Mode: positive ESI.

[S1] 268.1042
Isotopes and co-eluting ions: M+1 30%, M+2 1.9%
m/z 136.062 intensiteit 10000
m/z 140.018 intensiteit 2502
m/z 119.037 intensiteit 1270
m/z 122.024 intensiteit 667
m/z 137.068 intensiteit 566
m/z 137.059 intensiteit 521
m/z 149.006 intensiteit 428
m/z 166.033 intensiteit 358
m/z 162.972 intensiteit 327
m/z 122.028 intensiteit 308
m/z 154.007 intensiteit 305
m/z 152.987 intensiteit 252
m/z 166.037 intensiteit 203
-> Mass differences fit C5H8O4 to 136.062. Formula: undetermined. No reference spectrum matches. Retention time: 1.4 min. CE 15.

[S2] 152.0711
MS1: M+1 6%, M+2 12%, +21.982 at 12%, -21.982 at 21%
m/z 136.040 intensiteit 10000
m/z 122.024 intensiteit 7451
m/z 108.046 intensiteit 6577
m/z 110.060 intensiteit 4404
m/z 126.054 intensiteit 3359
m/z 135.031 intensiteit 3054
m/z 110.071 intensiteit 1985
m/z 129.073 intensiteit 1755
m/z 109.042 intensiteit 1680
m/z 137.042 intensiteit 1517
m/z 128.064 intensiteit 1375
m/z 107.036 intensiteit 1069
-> Likely formula C8H9NO2 ([M+H]+, ion C8H10NO2+). Retention time: 1.2 min. CE 15.
Structure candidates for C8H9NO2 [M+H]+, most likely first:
  1-(6-methoxy-3-pyridinyl)ethanone, COc1ccc(C(C)=O)cn1: 0.13
  5-acetyl-1-methylpyridin-2-one, CC(=O)c1ccc(=O)n(C)c1: 0.05
  none of these: 0.82
Peaks:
  136.040 = C7H6NO2+ (loss of CH4)
  126.054 = C6H8NO2+ (loss of C2H2)
  122.024 = C6H4NO2+ (loss of C2H6)
  110.060 = C6H8NO+ (loss of C2H2O)

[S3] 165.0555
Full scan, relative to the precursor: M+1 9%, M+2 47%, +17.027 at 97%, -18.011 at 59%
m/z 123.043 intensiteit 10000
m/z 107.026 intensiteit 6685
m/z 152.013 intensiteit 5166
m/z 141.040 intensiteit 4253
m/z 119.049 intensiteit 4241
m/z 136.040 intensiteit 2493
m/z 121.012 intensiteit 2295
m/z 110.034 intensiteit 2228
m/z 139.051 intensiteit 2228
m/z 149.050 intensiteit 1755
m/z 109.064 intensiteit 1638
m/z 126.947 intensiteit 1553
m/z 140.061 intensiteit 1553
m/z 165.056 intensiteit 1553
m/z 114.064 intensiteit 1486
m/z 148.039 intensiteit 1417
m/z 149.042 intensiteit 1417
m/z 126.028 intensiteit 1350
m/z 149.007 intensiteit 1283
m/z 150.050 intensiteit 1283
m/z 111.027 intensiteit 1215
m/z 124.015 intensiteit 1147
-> Tentative composition C9H9O3+. A better scan would help confirm this. Much of the strong signal is not assigned to this ion. Retention time: 1.2 min. CE 15.

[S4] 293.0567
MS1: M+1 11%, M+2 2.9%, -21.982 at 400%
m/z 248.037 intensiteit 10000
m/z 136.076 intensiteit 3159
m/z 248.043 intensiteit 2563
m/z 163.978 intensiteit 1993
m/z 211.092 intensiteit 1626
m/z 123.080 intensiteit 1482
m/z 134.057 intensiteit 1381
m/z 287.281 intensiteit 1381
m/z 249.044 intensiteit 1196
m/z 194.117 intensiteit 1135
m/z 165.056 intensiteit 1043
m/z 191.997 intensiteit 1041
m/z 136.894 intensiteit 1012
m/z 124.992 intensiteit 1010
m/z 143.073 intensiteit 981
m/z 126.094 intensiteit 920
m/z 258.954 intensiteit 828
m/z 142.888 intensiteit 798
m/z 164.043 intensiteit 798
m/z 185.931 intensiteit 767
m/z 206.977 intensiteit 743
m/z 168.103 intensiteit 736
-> [M+Na]+ of C11H14N2O4S; best candidate, uncertain: 3-(Cystein-S-yl)paracetamol, CC(=O)Nc1ccc(O)c(SCC(N)C(=O)O)c1. Another ion of the same compound would help confirm this. Retention time: 1.0 min. CE 15.
Peaks:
  248.037 = C10H11NNaO3S+ (loss of CH3NO)
  168.103 = C9H14NO2+
  165.056 = C9H9O3+
  163.978 = C5H3NNaO2S+
  136.076 = C8H10NO+
  134.057 = C6H9NNaO+
  123.080 = C8H11O+

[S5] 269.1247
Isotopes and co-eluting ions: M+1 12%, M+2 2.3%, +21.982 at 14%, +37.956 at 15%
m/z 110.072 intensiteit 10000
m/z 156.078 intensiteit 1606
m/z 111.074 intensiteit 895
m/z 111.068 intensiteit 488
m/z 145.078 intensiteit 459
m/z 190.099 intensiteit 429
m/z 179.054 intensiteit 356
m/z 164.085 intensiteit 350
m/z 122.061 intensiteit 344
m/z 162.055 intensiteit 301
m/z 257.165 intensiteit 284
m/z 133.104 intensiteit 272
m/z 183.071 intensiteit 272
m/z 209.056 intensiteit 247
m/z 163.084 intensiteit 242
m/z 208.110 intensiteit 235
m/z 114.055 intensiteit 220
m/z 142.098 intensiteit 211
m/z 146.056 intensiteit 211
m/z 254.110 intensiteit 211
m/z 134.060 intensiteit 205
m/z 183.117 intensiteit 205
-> [M+H]+ of C11H16N4O4; probably N-Acetyl-L-carnosine, CC(=O)NCCC(=O)NC(Cc1cnc[nH]1)C(=O)O or a near isomer. Class: Carboxylic acids and derivatives. Retention time: 0.8 min. CE 15.
Structure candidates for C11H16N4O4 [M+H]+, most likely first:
  N-Acetyl-L-carnosine, CC(=O)NCCC(=O)NC(Cc1cnc[nH]1)C(=O)O: 0.23
  Histidylhydroxyproline, NC(Cc1c[nH]cn1)C(=O)N1CC(O)CC1C(=O)O: 0.03
  none of these: 0.74
Peaks:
  110.072 = C5H8N3+

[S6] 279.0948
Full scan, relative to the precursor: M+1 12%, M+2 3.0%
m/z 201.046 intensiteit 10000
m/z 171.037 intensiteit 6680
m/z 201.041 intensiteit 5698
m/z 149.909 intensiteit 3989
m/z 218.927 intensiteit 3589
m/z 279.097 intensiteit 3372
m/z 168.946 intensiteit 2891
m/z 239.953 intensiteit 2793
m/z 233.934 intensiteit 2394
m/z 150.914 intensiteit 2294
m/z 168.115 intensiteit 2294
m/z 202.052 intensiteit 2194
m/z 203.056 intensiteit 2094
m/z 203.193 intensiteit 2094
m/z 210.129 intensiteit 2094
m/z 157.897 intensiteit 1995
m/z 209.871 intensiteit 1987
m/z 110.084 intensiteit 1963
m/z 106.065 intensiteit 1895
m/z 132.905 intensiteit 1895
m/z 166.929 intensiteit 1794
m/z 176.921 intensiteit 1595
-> Composition C18H16OP+; not identified further. A better scan would help confirm this. Much of the strong signal is not assigned to this ion. Retention time: 0.2 min. CE 15.

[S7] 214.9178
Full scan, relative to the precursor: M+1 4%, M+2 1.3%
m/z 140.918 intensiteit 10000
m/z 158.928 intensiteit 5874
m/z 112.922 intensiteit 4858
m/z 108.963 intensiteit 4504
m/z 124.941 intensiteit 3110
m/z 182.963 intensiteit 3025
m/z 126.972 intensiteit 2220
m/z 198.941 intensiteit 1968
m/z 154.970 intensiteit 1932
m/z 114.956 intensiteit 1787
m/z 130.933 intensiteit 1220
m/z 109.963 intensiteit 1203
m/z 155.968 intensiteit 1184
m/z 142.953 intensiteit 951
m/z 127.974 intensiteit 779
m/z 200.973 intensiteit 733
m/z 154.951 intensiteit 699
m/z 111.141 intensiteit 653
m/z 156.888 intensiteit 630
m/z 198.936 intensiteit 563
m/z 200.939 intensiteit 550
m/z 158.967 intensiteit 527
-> Likely inorganic or metal-containing ion. Retention time: 0.6 min. CE 15.

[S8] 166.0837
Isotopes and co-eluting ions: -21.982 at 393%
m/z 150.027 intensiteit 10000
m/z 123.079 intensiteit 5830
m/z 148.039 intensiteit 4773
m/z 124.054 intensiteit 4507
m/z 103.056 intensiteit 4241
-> Composition C7H13NNaO2+; not identified further. Another ion of the same compound would help confirm this. Much of the strong signal is not assigned to this ion. Retention time: 0.3 min. CE 15.

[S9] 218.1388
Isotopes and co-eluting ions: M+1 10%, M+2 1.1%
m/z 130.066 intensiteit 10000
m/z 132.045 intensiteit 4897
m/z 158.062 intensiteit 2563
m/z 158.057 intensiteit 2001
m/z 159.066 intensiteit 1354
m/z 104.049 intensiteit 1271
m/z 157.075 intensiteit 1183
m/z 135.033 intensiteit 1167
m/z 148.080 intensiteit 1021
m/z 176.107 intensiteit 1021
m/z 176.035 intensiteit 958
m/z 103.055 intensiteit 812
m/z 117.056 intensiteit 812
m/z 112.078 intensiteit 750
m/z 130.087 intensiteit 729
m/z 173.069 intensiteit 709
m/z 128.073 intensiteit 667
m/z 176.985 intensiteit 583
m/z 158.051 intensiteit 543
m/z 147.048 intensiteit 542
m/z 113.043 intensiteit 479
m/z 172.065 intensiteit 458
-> Mass differences fit C3H9N to 159.066. Formula: undetermined. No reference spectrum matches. Retention time: 1.7 min. CE 15.

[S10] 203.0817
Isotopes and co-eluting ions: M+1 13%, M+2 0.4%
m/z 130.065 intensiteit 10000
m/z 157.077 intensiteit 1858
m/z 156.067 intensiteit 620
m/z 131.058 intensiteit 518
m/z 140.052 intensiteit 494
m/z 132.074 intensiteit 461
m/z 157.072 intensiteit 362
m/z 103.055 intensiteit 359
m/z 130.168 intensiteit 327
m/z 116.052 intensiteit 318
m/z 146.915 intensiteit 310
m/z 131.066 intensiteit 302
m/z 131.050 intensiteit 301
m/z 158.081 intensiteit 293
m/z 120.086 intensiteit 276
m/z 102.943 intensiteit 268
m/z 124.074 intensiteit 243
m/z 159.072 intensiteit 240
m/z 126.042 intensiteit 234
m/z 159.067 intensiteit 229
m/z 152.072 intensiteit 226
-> Likely formula C11H10N2O2 ([M+H]+, ion C11H11N2O2+). A better scan would help confirm this. Retention time: 1.6 min. CE 15.
Structure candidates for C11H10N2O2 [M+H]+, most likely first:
  Imino-tryptophan, N=C(Cc1c[nH]c2ccccc12)C(=O)O: 0.09
  2-(1H-1,4-benzodiazepin-3-yl)acetic acid, O=C(O)CC1=CNc2ccccc2C=N1: 0.03
  none of these: 0.88
Peaks:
  157.077 = C10H9N2+ (loss of CH2O2)
  130.065 = C9H8N+ (loss of C2H3NO2)

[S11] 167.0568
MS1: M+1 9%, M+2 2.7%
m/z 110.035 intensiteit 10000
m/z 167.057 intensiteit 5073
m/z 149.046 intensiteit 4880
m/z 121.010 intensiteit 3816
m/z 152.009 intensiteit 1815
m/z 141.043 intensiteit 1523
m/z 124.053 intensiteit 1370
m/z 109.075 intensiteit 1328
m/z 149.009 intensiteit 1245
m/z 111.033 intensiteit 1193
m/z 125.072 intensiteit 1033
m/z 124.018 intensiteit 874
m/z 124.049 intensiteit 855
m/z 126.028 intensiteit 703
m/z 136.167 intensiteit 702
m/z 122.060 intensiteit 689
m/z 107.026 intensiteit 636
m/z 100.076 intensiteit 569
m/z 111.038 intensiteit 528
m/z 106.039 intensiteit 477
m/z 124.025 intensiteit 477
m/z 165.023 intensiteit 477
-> Tentative composition C6H7N4O2+. Retention time: 1.0 min. CE 15.
Structure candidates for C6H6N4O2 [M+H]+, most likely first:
  1-Methylxanthine, Cn1c(=O)[nH]c2nc[nH]c2c1=O: 0.13
  9-methyl-6,7,8,9-tetrahydro-1H-purine-6,8-dione, Cn1c(=O)[nH]c2c(=O)[nH]cnc21: 0.03
  3-Methylxanthine, Cn1c(=O)[nH]c(=O)c2[nH]cnc21: 0.03
  none of these: 0.81
Peaks:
  167.057 = C6H7N4O2+ (precursor)
  149.046 = C6H5N4O+ (loss of H2O)
  110.035 = C4H4N3O+ (loss of C2H3NO)
  106.039 = C5H4N3+ (loss of CH3NO2)

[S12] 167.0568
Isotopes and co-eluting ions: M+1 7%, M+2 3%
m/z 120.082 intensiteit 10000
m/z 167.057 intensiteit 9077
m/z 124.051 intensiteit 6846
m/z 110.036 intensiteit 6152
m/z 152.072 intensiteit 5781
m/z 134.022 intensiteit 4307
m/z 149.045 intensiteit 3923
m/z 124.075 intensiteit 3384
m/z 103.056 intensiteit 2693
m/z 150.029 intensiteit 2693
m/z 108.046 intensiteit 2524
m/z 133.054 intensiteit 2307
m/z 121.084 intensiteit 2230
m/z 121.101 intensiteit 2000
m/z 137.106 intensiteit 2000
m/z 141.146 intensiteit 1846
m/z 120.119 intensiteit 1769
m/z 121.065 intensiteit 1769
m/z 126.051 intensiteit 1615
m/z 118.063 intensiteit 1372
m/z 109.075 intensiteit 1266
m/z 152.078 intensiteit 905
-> Composition C6H7N4O2+; not identified further. A better scan would help confirm this. Much of the strong signal is not assigned to this ion. Retention time: 1.7 min. CE 15.

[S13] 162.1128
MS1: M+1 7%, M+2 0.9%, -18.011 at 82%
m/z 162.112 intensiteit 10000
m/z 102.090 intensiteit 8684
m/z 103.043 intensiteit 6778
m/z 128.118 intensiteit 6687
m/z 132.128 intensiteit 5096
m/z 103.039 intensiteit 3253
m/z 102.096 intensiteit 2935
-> Composition C7H16NO3+; not identified further. A better scan would help confirm this. Retention time: 0.7 min. CE 15.

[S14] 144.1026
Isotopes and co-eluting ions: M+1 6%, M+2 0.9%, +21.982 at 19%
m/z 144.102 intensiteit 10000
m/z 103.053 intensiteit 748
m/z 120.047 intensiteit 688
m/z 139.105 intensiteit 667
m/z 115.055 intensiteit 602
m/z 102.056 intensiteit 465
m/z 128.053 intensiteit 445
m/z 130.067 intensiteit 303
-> Composition C7H14NO2+; not identified further. A better scan would help confirm this. Retention time: 1.5 min. CE 15.

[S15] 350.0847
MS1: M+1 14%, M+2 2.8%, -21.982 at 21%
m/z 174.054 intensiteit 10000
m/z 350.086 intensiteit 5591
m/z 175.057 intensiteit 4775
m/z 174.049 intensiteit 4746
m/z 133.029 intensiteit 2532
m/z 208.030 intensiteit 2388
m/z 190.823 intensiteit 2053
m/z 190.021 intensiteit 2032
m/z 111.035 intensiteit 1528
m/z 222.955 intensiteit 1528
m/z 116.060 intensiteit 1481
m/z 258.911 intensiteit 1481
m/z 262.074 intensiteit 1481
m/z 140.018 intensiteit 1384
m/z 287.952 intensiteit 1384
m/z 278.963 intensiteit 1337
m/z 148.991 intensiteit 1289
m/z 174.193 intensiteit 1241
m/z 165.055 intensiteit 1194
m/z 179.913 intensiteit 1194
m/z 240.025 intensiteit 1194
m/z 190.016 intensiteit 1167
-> Tentatively CC(=O)Nc1ccccc1OC1OC(C(=O)O)C(O)C(O)C1O or a related isomer (C14H17NO8, [M+Na]+). Another ion of the same compound would help confirm this. Retention time: 1.6 min. CE 15.
Peaks:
  350.086 = C14H17NNaO8+ (precursor)
  165.055 = C9H9O3+
  140.018 = C2H6NO6+
  133.029 = C8H5O2+

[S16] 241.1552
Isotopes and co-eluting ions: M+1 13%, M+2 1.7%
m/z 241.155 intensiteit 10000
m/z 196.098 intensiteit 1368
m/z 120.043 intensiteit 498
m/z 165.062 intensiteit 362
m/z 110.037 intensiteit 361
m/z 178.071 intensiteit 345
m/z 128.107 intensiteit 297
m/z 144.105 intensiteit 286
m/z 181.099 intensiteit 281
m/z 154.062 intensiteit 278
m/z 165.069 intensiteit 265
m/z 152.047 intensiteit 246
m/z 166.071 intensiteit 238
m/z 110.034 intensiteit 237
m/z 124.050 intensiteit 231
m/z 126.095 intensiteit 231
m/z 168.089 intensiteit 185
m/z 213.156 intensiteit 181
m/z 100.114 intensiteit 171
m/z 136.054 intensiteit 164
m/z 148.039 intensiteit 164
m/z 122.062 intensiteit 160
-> Tentative composition C12H21N2O3+. A better scan would help confirm this. Retention time: 1.1 min. CE 15.

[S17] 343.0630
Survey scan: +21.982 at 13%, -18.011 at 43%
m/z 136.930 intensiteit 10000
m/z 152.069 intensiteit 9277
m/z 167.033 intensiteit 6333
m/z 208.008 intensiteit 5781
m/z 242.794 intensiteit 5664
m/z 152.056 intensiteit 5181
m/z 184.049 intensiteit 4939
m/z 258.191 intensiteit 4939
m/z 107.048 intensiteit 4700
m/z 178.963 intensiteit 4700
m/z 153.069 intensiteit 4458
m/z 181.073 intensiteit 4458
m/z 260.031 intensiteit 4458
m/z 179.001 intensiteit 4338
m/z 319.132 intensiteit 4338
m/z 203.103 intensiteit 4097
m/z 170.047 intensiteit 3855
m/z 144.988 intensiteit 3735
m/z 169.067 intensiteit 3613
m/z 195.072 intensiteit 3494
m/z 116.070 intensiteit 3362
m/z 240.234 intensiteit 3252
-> Mass differences fit C6H8O6 to 167.033. By mass alone: 116.070 C5H10NO2+. Formula: undetermined. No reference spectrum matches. Retention time: 1.3 min. CE 15.

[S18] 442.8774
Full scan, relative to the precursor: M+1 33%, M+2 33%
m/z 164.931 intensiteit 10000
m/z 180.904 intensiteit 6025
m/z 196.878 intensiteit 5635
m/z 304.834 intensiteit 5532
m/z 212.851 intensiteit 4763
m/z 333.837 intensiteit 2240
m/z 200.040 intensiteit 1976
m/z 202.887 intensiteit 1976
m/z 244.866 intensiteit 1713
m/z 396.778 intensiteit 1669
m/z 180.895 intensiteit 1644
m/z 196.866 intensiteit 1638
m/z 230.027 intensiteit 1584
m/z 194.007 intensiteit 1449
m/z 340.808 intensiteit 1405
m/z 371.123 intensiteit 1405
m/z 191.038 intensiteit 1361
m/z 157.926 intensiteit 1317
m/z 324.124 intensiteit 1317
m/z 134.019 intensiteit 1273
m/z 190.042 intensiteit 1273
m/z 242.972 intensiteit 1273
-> Likely inorganic or metal-containing ion. A better scan would help confirm this. Retention time: 0.7 min. CE 15.

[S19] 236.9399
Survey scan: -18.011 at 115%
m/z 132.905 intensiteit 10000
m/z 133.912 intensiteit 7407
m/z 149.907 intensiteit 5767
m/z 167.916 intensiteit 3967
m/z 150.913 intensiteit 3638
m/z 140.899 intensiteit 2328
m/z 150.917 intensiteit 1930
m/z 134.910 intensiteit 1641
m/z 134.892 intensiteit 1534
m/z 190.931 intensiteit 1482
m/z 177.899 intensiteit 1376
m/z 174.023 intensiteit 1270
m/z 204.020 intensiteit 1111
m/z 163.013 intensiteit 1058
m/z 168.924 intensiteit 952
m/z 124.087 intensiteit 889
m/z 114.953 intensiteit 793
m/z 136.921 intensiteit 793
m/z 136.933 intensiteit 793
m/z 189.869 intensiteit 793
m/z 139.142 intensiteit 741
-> Likely inorganic or metal-containing ion. Retention time: 0.5 min. CE 15.

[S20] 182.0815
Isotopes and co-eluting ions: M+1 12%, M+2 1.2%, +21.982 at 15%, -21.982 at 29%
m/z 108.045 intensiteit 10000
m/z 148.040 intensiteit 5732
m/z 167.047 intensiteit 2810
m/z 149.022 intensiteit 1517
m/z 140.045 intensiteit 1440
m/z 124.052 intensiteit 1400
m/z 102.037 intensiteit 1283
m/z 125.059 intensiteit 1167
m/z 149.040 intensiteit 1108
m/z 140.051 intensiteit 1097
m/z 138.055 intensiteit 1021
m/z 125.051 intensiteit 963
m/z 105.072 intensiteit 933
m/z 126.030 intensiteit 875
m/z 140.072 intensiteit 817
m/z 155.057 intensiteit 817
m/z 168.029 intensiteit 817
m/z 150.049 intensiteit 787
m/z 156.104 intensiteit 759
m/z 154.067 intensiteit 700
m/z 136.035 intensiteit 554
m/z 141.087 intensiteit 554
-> Tentative composition C9H12NO3+. Retention time: 1.4 min. CE 15.
Peaks:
  148.040 = C8H6NO2+ (loss of CH6O)
  140.072 = C7H10NO2+ (loss of C2H2O)
  138.055 = C7H8NO2+ (loss of C2H4O)
  125.059 = C7H9O2+ (loss of C2H3NO)
  108.045 = C6H6NO+ (loss of C3H6O2)

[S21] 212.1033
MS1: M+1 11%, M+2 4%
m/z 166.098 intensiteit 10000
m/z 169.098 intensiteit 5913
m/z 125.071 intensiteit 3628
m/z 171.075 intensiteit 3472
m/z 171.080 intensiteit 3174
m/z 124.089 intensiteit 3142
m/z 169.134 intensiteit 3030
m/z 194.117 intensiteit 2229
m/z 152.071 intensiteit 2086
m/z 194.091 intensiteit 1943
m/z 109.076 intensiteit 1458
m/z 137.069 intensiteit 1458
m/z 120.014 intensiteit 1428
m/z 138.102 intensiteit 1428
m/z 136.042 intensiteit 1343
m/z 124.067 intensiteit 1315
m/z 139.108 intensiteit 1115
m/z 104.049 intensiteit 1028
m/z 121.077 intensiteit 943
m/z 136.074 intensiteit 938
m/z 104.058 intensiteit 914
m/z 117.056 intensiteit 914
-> Tentative composition C9H14N3O3+. Retention time: 0.8 min. CE 15.
Peaks:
  169.098 = C8H13N2O2+ (loss of HNCO)
  166.098 = C8H12N3O+ (loss of CH2O2)
  152.071 = C8H10NO2+ (loss of CH4N2O)
  138.102 = C7H12N3+ (loss of C2H2O3)
  125.071 = C6H9N2O+ (loss of C3H5NO2)
  121.077 = C7H9N2+ (loss of C2H5NO3)
  109.076 = C6H9N2+
  104.049 = C7H6N+

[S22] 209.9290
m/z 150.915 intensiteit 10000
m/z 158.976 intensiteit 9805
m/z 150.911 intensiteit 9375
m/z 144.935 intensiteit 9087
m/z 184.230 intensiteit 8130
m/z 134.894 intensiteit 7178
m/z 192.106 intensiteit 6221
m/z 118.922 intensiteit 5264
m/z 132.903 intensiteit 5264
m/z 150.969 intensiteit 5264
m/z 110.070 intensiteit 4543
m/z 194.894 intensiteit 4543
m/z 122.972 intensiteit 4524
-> Likely inorganic or metal-containing ion. A better scan would help confirm this. The spectrum may be mixed. Retention time: 0.5 min. CE 15.

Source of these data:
MS platform: Waters SYNAPT G2-S
